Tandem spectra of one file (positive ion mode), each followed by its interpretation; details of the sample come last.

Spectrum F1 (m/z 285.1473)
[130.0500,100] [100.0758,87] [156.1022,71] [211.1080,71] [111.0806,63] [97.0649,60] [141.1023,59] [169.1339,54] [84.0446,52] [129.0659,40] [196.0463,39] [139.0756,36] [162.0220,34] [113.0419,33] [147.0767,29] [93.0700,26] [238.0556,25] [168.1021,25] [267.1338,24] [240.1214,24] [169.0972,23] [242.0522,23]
Ranked ion formulas (unconfirmed): C10H25N2O5S+, score 0.66. The first would be C10H24N2O5S as [M+H]+. If C10H25N2O5S+: fragments: 169.1339 C9H17N2O+, 169.0972 C8H13N2O2+, 168.1021 C9H14NO2+, 156.1022 C8H14NO2+, 147.0767 C5H11N2O3+, 141.1023 C7H13N2O+, 139.0756 C8H11O2+, 130.0500 C5H8NO3+, 129.0659 C5H9N2O2+, 113.0419 C6H9S+, 111.0806 C7H11O+, 100.0758 C5H10NO+, 97.0649 C6H9O+, 93.0700 C7H9+, 84.0446 C4H6NO+. Observed at 47 s.

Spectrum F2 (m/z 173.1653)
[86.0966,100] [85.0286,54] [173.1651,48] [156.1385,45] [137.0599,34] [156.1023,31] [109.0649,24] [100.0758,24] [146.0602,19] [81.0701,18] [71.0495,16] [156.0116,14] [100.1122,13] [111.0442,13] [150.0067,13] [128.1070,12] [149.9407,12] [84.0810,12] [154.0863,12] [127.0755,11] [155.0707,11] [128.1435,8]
Likely formula C9H20N2O ([M+H]+, ion C9H21N2O+). Observed at 35 s.

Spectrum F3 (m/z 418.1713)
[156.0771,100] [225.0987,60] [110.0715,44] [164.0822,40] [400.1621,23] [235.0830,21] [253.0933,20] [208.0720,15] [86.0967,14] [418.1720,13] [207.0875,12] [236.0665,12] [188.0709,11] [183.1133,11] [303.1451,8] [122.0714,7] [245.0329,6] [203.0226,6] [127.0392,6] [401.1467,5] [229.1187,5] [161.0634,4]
Tentatively NC(CC(=O)O)C(=O)NC(Cc1cnc[nH]1)C(=O)NC(Cc1ccccc1)C(=O)O or a related isomer (C19H23N5O6, [M+H]+). (p = 0.52). Observed at 57 s.
Peak assignments: 86.0967: C5H12N+ | 110.0715: C5H8N3+ | 122.0714: C6H8N3+ | 127.0392: C6H7O3+ | 156.0771: C6H10N3O2+ | 164.0822: C8H10N3O+ | 183.1133: C9H15N2O2+ | 188.0709: C11H10NO2+ | 208.0720: C9H10N3O3+ | 225.0987: C9H13N4O3+ | 229.1187: C10H17N2O4+ | 235.0830: C10H11N4O3+ | 236.0665: C10H10N3O4+ | 253.0933: C10H13N4O4+ | 303.1451: C15H19N4O3+ | 400.1621: C19H22N5O5+ | 401.1467: C19H21N4O6+ | 418.1720: C19H24N5O6+ (precursor)
Ranked candidates for C19H23N5O6 [M+H]+: NC(CC(=O)O)C(=O)NC(Cc1cnc[nH]1)C(=O)NC(Cc1ccccc1)C(=O)O: 0.26 | not listed: 0.74

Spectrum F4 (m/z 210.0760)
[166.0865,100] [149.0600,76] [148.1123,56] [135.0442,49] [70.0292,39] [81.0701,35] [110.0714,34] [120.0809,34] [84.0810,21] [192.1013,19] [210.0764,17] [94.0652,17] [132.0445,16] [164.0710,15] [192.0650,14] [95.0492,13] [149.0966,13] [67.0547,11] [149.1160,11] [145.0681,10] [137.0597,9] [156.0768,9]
Likely formula C10H11NO4 ([M+H]+, ion C10H12NO4+). (p = 0.82). Observed at 44 s.
Peak assignments: 67.0547: C5H7+ | 70.0292: C3H4NO+ | 81.0701: C6H9+ | 94.0652: C6H8N+ | 95.0492: C6H7O+ | 120.0809: C8H10N+ | 132.0445: C8H6NO+ | 135.0442: C8H7O2+ | 137.0597: C8H9O2+ | 149.0600: C9H9O2+ | 164.0710: C9H10NO2+ | 166.0865: C9H12NO2+ | 192.0650: C10H10NO3+ | 210.0764: C10H12NO4+ (precursor)

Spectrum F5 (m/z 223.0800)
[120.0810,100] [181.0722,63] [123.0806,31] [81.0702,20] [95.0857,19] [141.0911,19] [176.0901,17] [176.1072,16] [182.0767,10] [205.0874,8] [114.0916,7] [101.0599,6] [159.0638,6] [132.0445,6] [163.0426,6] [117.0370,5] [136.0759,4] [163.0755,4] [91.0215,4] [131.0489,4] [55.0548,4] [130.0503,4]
Small ions: 123.0806 C8H11O+, 101.0599 C5H9O2+, 95.0857 C7H11+, 81.0702 C6H9+. Observed at 38 s.

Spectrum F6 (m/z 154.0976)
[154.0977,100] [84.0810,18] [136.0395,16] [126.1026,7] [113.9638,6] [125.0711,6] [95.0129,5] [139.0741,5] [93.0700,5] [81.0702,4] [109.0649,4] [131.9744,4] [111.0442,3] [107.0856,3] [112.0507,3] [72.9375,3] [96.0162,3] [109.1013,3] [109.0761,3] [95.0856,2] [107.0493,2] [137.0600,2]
Likely formula C7H11N3O ([M+H]+, ion C7H12N3O+). Observed at 41 s.

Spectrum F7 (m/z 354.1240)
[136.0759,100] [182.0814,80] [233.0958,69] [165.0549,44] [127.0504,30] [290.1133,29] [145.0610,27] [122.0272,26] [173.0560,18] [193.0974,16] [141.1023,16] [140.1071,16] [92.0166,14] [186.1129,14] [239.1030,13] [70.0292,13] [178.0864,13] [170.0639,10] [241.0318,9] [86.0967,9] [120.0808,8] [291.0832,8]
Ranked ion formulas (unconfirmed): C14H20N5O4S+, score 0.10. Small ions: 173.0560 C6H9N2O4+, 145.0610 C5H9N2O3+, 140.1071 C8H14NO+, 136.0759 C8H10NO+, 127.0504 C5H7N2O2+, 120.0808 C8H10N+, 86.0967 C5H12N+, 70.0292 C3H4NO+. Possible markers: 136.0759 (tyrosine immonium). Observed at 36 s.

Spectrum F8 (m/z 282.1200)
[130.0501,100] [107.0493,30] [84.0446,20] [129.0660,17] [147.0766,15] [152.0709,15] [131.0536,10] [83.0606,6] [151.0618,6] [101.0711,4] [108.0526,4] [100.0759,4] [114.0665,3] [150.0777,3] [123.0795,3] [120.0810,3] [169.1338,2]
Likely formula C11H15N5O4 ([M+H]+, ion C11H16N5O4+). A better scan would help confirm this. (p = 0.71). Observed at 37 s.
Peak assignments: 83.0606: C4H7N2+ | 84.0446: C4H6NO+ | 100.0759: C5H10NO+ | 101.0711: C4H9N2O+ | 107.0493: C7H7O+ | 129.0660: C5H9N2O2+ | 130.0501: C5H8NO3+ | 147.0766: C5H11N2O3+ | 151.0618: C6H7N4O+ | 152.0709: C8H10NO2+

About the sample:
Organism: Homo sapiens
Mass spectrometer: Q Exactive
Study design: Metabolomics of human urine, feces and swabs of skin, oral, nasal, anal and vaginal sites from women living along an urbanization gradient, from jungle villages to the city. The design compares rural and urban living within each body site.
Extract: methanol
Clinical group: healthy
Material: urine
Method: C18 positive ESI, Q Exactive
Dataset: Amerindians UrbanizationGradient
